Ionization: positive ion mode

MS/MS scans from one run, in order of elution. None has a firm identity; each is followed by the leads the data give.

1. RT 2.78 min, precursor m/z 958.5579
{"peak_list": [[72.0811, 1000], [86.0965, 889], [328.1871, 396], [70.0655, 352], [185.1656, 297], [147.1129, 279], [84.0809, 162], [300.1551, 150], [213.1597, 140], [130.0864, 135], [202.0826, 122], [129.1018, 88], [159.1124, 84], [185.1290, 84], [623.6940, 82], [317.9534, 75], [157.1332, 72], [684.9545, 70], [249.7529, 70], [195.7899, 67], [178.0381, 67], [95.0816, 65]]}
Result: C42H76N11O14+; most likely C42H75N11O14 as [M+H]+. No structure assigned. Likely class: Carboxylic acids and derivatives.
Fragment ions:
  70.0655 = C4H8N+
  72.0811 = C4H10N+
  84.0809 = C5H10N+
  86.0965 = C5H12N+
  129.1018 = C6H13N2O+
  130.0864 = C6H12NO2+
  147.1129 = C6H15N2O2+
  157.1332 = C8H17N2O+
  159.1124 = C7H15N2O2+
  185.1290 = C9H17N2O2+
  185.1656 = C10H21N2O+
  202.0826 = C7H12N3O4+
  213.1597 = C11H21N2O2+
  300.1551 = C13H22N3O5+

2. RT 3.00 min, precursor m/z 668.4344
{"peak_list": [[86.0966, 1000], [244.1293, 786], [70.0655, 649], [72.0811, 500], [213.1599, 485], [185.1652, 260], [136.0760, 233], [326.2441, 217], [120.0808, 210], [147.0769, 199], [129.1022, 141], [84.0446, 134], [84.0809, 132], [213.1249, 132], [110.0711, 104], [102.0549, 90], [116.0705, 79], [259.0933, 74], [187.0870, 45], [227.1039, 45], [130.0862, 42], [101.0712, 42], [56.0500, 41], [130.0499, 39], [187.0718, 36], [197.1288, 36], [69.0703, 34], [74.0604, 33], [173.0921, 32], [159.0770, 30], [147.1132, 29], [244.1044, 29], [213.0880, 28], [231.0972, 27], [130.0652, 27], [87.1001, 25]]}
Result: Ion formula probably C32H58N7O8+.
Fragment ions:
  56.0500 = C3H6N+
  70.0655 = C4H8N+
  72.0811 = C4H10N+
  84.0446 = C4H6NO+
  84.0809 = C5H10N+
  86.0966 = C5H12N+
  101.0712 = C4H9N2O+
  102.0549 = C4H8NO2+
  110.0711 = C5H8N3+
  116.0705 = C5H10NO2+
  120.0808 = C8H10N+
  129.1022 = C6H13N2O+
  130.0862 = C6H12NO2+
  136.0760 = C8H10NO+
  147.0769 = C5H11N2O3+
  185.1652 = C10H21N2O+
  187.0870 = C11H11N2O+
  213.1599 = C11H21N2O2+
  244.1293 = C10H18N3O4+
  326.2441 = C17H32N3O3+

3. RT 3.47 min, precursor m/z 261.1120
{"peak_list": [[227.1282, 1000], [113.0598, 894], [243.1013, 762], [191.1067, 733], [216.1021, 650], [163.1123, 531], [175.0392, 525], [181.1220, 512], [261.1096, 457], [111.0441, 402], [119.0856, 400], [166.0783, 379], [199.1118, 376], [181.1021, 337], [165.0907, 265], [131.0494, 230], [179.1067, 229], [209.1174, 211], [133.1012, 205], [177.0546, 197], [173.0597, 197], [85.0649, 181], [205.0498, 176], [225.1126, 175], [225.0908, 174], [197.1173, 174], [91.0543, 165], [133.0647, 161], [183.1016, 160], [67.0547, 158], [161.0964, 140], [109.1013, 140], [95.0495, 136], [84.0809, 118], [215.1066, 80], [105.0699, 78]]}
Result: Mass differences fit H2O to 243.1013, 2 H2O to 225.0908, C4H8 to 205.0498. By mass alone: 163.1123 C11H15O+, 133.1012 C10H13+, 119.0856 C9H11+, 113.0598 C6H9O2+, 111.0441 C6H7O2+, 109.1013 C8H13+, 105.0699 C8H9+, 95.0495 C6H7O+, 91.0543 C7H7+, 85.0649 C5H9O+, 84.0809 C5H10N+, 67.0547 C5H7+. Possible markers: 91.0543 (benzyl or tropylium).

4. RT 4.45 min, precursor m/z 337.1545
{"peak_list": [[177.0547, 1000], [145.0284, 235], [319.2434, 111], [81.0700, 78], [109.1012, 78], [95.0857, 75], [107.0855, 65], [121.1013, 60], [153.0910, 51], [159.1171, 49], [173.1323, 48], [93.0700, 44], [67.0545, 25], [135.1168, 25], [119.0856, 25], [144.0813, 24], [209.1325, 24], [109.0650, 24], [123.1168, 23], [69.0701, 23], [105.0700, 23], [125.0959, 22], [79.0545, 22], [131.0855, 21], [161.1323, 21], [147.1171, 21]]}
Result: [M+H]+ of C20H20N2O3; best candidate, uncertain: COc1cc(C=CC(=O)NCCc2c[nH]c3ccccc23)ccc1O.
Candidates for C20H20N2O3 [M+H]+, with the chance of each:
  COc1cc(C=CC(=O)NCCc2c[nH]c3ccccc23)ccc1O (56%)
  not listed (44%)
Fragment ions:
  81.0700 = C6H9+
  93.0700 = C7H9+
  95.0857 = C7H11+
  107.0855 = C8H11+
  109.1012 = C8H13+
  121.1013 = C9H13+
  145.0284 = C9H5O2+
  153.0910 = C9H13O2+
  159.1171 = C12H15+
  173.1323 = C13H17+
  177.0547 = C10H9O3+

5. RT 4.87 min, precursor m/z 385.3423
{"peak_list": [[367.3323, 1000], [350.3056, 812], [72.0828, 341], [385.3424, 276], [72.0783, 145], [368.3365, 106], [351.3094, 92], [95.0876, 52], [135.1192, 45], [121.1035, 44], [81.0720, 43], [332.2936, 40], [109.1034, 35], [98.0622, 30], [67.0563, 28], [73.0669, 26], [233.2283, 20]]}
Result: Ion formula probably C22H45N2O3+. Another ion of the same compound would help confirm this.
Fragment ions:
  332.2936 = C22H38NO+
  350.3056 = C22H40NO2+
  367.3323 = C22H43N2O2+
  385.3424 = C22H45N2O3+ (precursor)

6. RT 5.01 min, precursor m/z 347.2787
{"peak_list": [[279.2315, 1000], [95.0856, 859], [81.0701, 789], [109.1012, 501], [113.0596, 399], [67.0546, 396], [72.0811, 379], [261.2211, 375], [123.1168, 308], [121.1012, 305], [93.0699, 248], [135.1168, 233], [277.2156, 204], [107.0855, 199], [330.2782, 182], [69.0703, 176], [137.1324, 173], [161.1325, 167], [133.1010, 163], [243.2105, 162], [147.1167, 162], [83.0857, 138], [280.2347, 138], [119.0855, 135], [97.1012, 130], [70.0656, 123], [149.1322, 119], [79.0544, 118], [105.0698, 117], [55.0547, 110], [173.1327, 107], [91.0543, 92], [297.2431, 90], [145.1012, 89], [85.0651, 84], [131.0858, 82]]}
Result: By mass alone: 173.1327 C13H17+, 161.1325 C12H17+, 147.1167 C11H15+, 145.1012 C11H13+, 137.1324 C10H17+, 135.1168 C10H15+, 133.1010 C10H13+, 131.0858 C10H11+, 123.1168 C9H15+, 121.1012 C9H13+, 119.0855 C9H11+, 109.1012 C8H13+, 107.0855 C8H11+, 105.0698 C8H9+, 97.1012 C7H13+, 95.0856 C7H11+, 93.0699 C7H9+, 91.0543 C7H7+, 85.0651 C5H9O+, 83.0857 C6H11+, 81.0701 C6H9+, 79.0544 C6H7+, 72.0811 C4H10N+, 70.0656 C4H8N+, 69.0703 C5H9+, 67.0546 C5H7+, 55.0547 C4H7+.

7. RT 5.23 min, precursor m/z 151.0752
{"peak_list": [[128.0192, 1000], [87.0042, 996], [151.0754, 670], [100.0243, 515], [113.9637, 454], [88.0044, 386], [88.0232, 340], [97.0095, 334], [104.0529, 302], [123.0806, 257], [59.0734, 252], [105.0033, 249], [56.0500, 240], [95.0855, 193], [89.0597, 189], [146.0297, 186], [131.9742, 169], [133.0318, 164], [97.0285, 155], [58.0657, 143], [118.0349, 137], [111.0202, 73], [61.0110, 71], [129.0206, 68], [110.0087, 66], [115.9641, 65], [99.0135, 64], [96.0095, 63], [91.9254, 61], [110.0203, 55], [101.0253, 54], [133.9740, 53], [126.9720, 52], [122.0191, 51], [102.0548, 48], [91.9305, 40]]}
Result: Ion formula probably C9H11O2+. The call may need more than this one scan. Much of the strong signal is not assigned to this ion.

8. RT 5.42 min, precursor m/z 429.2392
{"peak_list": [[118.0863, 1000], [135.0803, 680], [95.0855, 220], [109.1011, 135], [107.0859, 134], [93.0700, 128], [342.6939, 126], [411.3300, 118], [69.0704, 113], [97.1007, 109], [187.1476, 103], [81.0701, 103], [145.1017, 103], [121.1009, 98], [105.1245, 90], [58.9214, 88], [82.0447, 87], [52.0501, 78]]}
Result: Ranked ion formulas (unconfirmed): C24H33N2O5+ (score 0.14, explains 74%). By mass alone: 145.1017 C11H13+, 121.1009 C9H13+, 118.0863 C5H12NO2+, 109.1011 C8H13+, 107.0859 C8H11+, 97.1007 C7H13+, 95.0855 C7H11+, 93.0700 C7H9+, 81.0701 C6H9+, 69.0704 C5H9+.
